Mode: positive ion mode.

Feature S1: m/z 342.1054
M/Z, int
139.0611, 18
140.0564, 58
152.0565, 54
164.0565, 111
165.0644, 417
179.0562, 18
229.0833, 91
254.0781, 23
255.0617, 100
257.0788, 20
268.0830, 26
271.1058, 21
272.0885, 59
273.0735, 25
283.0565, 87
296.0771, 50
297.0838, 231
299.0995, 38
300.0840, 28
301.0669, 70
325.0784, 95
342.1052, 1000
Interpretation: Precursor loses CH3NO to 297.0838. Ranked ion formulas (unconfirmed): C13H20N5O2S2+ 0.57. The first would be C13H19N5O2S2 as [M+H]+. Assuming C13H20N5O2S2+: fragment formulas: 325.0784 C13H17N4O2S2+, 300.0840 C12H18N3O2S2+, 299.0995 C12H19N4OS2+, 297.0838 C12H17N4OS2+, 273.0735 C11H17N2O2S2+, 272.0885 C11H18N3OS2+, 271.1058 C11H19N4S2+, 257.0788 C11H17N2OS2+, 255.0617 C11H15N2OS2+, 254.0781 C11H16N3S2+, 229.0833 C10H17N2S2+, 139.0611 C5H7N4O+. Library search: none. It comes off at 3.8 min.

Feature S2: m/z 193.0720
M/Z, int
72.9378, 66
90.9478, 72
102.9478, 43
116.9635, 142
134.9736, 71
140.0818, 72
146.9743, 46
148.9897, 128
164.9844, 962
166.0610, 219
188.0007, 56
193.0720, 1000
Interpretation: Tentative composition C8H9N4O2+. This spectrum alone may not be enough to confirm it. Some main peaks are unassigned, so the spectrum may be mixed. It comes off at 2.3 min.

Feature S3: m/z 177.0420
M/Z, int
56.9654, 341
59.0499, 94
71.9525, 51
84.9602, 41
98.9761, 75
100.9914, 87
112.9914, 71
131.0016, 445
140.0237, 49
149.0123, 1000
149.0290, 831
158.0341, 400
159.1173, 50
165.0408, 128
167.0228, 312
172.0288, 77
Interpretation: Precursor loses C2H4 to 149.0123, C2H6O to 131.0016. No formula scored well. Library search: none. It comes off at 3.1 min.

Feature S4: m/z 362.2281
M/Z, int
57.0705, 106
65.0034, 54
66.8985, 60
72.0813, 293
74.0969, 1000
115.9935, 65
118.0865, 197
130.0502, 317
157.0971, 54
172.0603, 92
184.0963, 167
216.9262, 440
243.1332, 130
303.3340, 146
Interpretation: Fragments with one fitting formula: 157.0971 C7H13N2O2+, 130.0502 C5H8NO3+, 118.0865 C5H12NO2+, 74.0969 C4H12N+, 72.0813 C4H10N+. No formula scored well. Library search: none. It comes off at 3.0 min.

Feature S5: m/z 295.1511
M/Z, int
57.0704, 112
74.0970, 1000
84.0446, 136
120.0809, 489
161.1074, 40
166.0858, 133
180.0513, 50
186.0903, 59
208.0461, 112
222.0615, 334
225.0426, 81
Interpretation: Fragments with one fitting formula: 120.0809 C8H10N+, 84.0446 C4H6NO+, 74.0970 C4H12N+, 57.0704 C4H9+. Ranked ion formulas (unconfirmed): C12H27N2O2S2+ 0.10. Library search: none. It comes off at 2.3 min.

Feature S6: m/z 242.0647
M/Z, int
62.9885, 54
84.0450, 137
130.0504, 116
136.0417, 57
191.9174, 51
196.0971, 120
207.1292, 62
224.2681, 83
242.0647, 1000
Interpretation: Ion formula C9H9N5NaO2+; adduct and structure open. Another ion of the same compound would help confirm this. It comes off at 3.7 min.

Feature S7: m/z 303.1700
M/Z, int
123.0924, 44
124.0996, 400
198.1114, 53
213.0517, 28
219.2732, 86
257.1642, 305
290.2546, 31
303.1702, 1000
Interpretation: Ion formula C17H23N2O3+; adduct and structure open. It comes off at 2.6 min.

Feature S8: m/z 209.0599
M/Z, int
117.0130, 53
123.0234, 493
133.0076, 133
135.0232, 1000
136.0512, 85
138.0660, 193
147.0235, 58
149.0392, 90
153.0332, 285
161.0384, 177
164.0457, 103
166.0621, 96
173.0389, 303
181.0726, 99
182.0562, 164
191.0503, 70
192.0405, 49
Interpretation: Precursor loses 2 H2O to 173.0389. Ranked ion formulas (unconfirmed): C14H9O2+ 0.89. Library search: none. It comes off at 2.3 min.

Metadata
Organism: Synechococcus elongatus
Mass spectrometer: Q Exactive HF
Preparation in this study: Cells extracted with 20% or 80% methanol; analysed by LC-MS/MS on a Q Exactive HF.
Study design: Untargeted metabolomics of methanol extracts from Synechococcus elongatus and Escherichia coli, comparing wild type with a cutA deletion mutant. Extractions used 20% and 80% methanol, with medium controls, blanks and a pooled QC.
Strain: PCC 7942
Extract: 20% methanol
Genotype: wild type
Project: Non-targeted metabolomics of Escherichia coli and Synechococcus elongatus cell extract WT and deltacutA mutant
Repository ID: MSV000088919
